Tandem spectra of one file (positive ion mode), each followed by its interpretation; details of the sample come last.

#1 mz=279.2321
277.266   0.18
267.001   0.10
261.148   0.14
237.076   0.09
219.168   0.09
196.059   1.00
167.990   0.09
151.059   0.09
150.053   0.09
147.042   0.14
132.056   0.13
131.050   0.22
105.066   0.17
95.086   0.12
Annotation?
Tentative composition C18H31O2+. Much of the strong signal is not assigned to this ion. tR 342 s.

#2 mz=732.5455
732.536   0.43
676.007   0.12
589.333   0.12
407.300   0.26
339.243   0.12 "C19H33NO4+•"
291.218   0.19 "C15H31O5+"
233.173   0.47 "C12H25O4+"
209.121   0.17 "C15H15N+•"
175.131   0.81
143.075   0.11
135.077   0.24
125.098   0.15
117.091   1.00 "C6H13O2+"
99.081   0.35 "C6H11O+"
What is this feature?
Tentative composition C36H78NO13+. Estimated probability 0.65. tR 347 s.
Possible structures for C36H74O13 [M+NH4]+ (probability): 0.43 PPG (12), CC(O)COC(C)COC(C)COC(C)COC(C)COC(C)COC(C)COC(C)COC(C)COC(C)COC(C)COC(C)CO; 0.57 something else

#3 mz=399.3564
380.313   0.09
379.312   0.29
297.298   0.25
296.294   1.00 "C19H38NO+"
Which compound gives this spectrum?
[M+H]+ of C23H46N2O3; probably pendecamaine, CCCCCCCCCCCCCCCC(=O)NCCC[N+](C)(C)CC(=O)[O-] or a near isomer. Likely class: Carboxylic acids and derivatives. Estimated probability 0.78. tR 359 s.
Possible structures for C23H46N2O3 [M+H]+ (probability): 0.78 pendecamaine, CCCCCCCCCCCCCCCC(=O)NCCC[N+](C)(C)CC(=O)[O-]; 0.22 something else

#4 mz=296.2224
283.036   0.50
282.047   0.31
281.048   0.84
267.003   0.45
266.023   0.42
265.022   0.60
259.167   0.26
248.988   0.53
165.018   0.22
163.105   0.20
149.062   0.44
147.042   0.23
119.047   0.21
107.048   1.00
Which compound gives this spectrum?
Tentative composition C17H30NO3+. Much of the strong signal is not assigned to this ion. tR 344 s.

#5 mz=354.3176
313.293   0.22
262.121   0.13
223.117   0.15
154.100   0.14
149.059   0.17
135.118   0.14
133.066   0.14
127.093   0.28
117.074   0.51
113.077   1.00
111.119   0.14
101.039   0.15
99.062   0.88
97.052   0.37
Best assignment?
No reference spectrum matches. Formula: undetermined. Low-mass fragments fit 135.118 C10H15+, 101.039 C8H5+. tR 353 s.

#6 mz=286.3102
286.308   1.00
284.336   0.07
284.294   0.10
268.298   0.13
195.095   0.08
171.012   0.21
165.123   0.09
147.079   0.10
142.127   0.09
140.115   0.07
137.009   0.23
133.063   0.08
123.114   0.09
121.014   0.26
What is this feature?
Tentative composition C18H40NO+. tR 370 s.

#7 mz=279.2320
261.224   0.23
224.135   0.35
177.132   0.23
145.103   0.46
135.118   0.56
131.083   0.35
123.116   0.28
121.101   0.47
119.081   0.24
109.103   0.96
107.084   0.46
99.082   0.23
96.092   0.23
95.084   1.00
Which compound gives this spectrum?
The ion is C18H31O2+. Much of the strong signal is not assigned to this ion. tR 366 s.

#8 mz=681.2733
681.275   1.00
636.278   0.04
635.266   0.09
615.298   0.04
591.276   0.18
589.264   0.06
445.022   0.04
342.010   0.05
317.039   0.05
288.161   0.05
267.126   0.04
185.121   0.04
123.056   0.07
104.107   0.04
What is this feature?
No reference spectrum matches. Formula: undetermined. Losses from the precursor: CH2O2 to 635.266. Low-mass fragments fit 104.107 C5H14NO+. tR 361 s.

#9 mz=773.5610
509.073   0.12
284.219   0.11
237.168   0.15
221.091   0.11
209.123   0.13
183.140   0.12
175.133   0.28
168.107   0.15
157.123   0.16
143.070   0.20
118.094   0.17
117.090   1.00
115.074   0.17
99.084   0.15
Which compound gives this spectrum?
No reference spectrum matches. Formula: undetermined. Low-mass fragments fit 157.123 C9H17O2+. tR 364 s.

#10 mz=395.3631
395.365   1.00 "C24H47N2O2+ precursor"
379.378   0.10
379.310   0.74
378.349   0.15
377.352   0.94 "C24H45N2O+"
198.189   0.31
197.203   0.99 "C12H25N2+"
181.163   0.13
180.173   0.29
173.010   0.08
156.134   0.10
147.114   0.07 "C6H15N2O2+"
123.142   0.10
107.086   0.08 "C8H11+"
What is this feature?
Tentative composition C24H47N2O2+. Estimated probability 0.62. tR 342 s.

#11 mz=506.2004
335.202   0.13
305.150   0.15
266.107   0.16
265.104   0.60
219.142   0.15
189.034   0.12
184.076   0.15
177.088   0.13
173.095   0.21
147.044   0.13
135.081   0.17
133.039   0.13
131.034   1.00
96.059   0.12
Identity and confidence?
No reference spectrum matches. Formula: undetermined. Low-mass fragments fit 135.081 C9H11O+. tR 353 s.

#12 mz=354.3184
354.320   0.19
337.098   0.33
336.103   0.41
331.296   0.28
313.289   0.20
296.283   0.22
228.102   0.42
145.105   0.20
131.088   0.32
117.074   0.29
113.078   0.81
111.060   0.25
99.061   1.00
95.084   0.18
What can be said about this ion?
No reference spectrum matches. Formula: undetermined. tR 379 s.

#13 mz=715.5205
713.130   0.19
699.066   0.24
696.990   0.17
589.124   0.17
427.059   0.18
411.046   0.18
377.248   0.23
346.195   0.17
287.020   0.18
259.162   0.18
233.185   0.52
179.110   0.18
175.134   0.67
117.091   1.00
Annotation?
Tentative composition C36H75O13+. Much of the strong signal is not assigned to this ion. tR 346 s.

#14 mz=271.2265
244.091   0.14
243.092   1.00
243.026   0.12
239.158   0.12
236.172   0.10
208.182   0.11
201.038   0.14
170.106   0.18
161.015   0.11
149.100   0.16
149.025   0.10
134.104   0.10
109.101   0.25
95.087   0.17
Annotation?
Tentative composition C16H31O3+. This spectrum alone may not be enough to confirm it. tR 361 s.

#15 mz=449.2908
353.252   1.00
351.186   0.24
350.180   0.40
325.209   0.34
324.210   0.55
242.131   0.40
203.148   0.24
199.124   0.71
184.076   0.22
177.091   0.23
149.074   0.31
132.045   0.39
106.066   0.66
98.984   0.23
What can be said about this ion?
Tentative composition C27H37N4O2+. Much of the strong signal is not assigned to this ion. tR 351 s.

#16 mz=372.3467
336.326   0.29 "C22H42NO+"
319.300   0.67 "C22H39O+"
235.206   0.25
193.160   0.24 "C13H21O+"
189.165   0.46 "C14H21+"
161.132   0.45 "C12H17+"
147.118   0.55 "C11H15+"
137.135   0.34
133.101   0.63 "C10H13+"
119.085   0.26 "C9H11+"
111.117   0.39 "C8H15+"
109.102   1.00 "C8H13+"
107.085   0.35 "C8H11+"
95.087   0.74 "C7H11+"
Which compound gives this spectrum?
Tentative composition C22H46NO3+. Estimated probability 0.78. tR 380 s.

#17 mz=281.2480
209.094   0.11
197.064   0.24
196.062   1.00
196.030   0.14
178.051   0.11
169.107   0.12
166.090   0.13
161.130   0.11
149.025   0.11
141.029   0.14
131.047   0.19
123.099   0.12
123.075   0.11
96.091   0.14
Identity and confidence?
Tentative composition C18H33O2+. Much of the strong signal is not assigned to this ion. tR 340 s.

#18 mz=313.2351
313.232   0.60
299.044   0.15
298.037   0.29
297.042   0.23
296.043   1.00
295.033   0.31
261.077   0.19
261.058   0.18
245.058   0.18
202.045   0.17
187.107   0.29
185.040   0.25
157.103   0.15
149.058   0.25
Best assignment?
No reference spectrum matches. Formula: undetermined. tR 355 s.

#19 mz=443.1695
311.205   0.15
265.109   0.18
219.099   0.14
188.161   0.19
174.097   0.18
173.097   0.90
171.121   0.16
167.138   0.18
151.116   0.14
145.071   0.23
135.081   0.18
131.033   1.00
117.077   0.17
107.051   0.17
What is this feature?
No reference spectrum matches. Formula: undetermined. tR 353 s.

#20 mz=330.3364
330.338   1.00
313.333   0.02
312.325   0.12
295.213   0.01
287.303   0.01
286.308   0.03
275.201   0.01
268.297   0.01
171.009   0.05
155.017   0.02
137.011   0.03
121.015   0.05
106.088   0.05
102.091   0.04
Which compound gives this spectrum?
The ion is C20H44NO2+. tR 366 s.

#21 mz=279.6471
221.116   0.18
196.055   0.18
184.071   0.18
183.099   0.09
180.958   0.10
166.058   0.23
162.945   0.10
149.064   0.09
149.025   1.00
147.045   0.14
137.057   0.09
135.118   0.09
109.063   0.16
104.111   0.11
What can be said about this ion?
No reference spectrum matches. Formula: undetermined. tR 352 s.

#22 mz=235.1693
235.170   1.00 "C15H23O2+ precursor"
232.093   0.05
219.134   0.12
180.111   0.20
179.106   1.00 "C11H15O2+"
164.080   0.07
163.077   0.07
149.062   0.05
135.082   0.04
124.035   0.05
123.047   0.05
121.095   0.05
95.046   0.06
Best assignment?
Tentative composition C15H23O2+. Possibly formed in the source. Estimated probability 0.69. tR 361 s.

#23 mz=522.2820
350.268   0.35 "C21H36NO3+"
338.278   0.21
337.275   1.00 "C21H37O3+"
263.239   0.28 "C18H31O+"
184.074   0.84 "C5H15NO4P+"
173.021   0.13 "C3H10O6P+"
155.011   0.27 "C3H8O5P+"
151.151   0.08
137.129   0.09
131.052   0.09
123.116   0.14 "C9H15+"
119.084   0.09
109.100   0.09 "C8H13+"
95.089   0.08
What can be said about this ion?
Tentatively the lipid LPS 18:2 (C24H44NO9P, [M+H]+). Estimated probability 0.60. tR 344 s.

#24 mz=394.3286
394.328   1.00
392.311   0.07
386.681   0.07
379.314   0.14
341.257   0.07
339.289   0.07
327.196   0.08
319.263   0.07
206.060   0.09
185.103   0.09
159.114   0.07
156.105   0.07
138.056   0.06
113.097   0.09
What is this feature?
Tentative composition C22H45NNaO3+. This ion alone may not settle the call. tR 380 s.

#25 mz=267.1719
265.181   0.08
185.132   0.11
182.159   0.08
176.133   0.08
167.095   0.14
147.078   0.08
136.928   0.11
133.104   0.09
131.091   0.12
112.992   0.12
111.049   0.12
109.063   0.09
107.089   0.09
98.985   1.00 "H4O4P+"
Identity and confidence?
Tentative composition C12H28O4P+. Estimated probability 0.82. tR 360 s.

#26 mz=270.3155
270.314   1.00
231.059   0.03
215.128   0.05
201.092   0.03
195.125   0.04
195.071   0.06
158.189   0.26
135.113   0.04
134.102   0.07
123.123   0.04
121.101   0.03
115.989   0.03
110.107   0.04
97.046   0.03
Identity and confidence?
Tentative composition C18H40N+. tR 349 s.

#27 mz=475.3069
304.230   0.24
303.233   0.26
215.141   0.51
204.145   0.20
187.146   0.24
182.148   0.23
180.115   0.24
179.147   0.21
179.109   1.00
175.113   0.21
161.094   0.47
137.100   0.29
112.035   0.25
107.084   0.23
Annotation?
Tentative composition C24H44NO8+. What was isolated is the M+1 isotope of that ion. tR 384 s.

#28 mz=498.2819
393.238   0.09 "C19H38O6P+"
327.279   0.05
326.271   0.13 "C19H36NO3+"
314.277   0.28
313.273   1.00 "C19H37O3+"
280.266   0.05 "C18H34NO+"
257.253   0.06
239.238   0.06 "C16H31O+"
202.100   0.04
173.020   0.10 "C3H10O6P+"
155.011   0.18 "C3H8O5P+"
127.149   0.05 "C9H19+"
106.050   0.05 "C3H8NO3+"
98.983   0.12 "H4O4P+"
Which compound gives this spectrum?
Likely the lipid LPS 16:0 (C22H44NO9P, [M+H]+). Estimated probability 0.72. tR 353 s.

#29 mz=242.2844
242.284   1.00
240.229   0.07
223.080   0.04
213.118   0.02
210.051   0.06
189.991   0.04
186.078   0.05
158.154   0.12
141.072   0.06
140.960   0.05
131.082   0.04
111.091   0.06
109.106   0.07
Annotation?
Tentative composition C16H36N+. tR 370 s.

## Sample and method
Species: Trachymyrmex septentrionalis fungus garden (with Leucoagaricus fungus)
Acquired on: maXis
Sample metadata: method: UPLC C18 reversed phase, maXis Q-TOF, ESI positive; health: healthy; extract: dichloromethane-methanol 2:1; latitude and longitude as deposited: 33.08 N, 81.77 W; setting: Georgia (colony collection site); material: fungus garden
Study: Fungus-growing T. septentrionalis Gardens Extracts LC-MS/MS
